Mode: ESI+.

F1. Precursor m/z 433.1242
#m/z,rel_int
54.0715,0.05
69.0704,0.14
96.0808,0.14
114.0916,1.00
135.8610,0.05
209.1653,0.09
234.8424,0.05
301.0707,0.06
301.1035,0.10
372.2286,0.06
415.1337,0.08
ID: Low-mass fragments fit 114.0916 C6H12NO+, 96.0808 C6H10N+, 69.0704 C5H9+. RT = 2.7 min

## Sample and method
Source: Euphorbiaceae
Acquired on: Q-Exactive Plus
Preparation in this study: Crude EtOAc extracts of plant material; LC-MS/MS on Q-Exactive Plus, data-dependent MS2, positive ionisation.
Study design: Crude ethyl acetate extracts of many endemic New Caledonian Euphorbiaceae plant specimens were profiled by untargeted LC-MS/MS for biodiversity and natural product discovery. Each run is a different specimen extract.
Setting: New Caledonia
Material: plant crude extract
Method: Q-Exactive Plus, ddMS2, positive mode
Extract: ethyl acetate
Study: New Caledonian Euphorbiaceae part2
MassIVE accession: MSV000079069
